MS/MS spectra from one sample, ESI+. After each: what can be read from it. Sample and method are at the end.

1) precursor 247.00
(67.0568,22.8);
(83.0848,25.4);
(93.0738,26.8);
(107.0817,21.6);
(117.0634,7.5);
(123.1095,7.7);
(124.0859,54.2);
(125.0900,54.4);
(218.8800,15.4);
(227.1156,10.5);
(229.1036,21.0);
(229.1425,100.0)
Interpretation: Reads as inorganic or metal-containing ion. A better scan would help confirm this. Eluted at 14.8 min.

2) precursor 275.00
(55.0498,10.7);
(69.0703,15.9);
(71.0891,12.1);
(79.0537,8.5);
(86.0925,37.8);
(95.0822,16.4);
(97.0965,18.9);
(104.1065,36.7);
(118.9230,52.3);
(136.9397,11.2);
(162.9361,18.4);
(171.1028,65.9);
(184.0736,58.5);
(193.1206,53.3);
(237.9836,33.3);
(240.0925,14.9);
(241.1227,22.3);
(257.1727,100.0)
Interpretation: Fragments with one fitting formula: 69.0703 C5H9+. Eluted at 14.8 min.

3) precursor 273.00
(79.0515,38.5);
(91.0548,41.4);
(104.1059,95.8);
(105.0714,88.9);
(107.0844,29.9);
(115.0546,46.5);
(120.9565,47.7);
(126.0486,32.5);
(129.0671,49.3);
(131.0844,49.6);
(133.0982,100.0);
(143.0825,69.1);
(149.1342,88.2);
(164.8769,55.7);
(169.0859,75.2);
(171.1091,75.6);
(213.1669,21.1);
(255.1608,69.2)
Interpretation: No annotation. Eluted at 14.8 min.

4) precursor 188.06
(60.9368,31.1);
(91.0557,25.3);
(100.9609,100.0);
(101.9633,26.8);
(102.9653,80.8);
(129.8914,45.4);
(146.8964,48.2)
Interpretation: Reads as inorganic or metal-containing ion. Eluted at 14.8 min.

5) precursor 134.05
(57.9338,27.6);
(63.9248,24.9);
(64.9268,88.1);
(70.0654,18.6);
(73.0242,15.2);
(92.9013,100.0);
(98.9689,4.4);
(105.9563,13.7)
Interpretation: Reads as inorganic or metal-containing ion. Eluted at 14.8 min.

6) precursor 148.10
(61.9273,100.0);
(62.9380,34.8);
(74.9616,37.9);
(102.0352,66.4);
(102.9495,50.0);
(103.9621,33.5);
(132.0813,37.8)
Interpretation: Reads as inorganic or metal-containing ion. A better scan would help confirm this. Eluted at 14.8 min.

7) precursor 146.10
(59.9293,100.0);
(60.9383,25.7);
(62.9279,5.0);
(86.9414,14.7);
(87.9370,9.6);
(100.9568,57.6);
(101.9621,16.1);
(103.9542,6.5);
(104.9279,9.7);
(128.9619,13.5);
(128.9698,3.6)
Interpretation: Reads as inorganic or metal-containing ion. Eluted at 14.8 min.

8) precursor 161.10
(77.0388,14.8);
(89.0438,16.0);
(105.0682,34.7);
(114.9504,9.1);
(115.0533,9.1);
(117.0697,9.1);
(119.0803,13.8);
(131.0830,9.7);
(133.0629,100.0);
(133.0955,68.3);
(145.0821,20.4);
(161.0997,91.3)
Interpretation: No confident match or formula. Eluted at 14.8 min.

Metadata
Source: Mus musculus
Mass spectrometer: ABI Sciex 5600 TripleTOF
Preparation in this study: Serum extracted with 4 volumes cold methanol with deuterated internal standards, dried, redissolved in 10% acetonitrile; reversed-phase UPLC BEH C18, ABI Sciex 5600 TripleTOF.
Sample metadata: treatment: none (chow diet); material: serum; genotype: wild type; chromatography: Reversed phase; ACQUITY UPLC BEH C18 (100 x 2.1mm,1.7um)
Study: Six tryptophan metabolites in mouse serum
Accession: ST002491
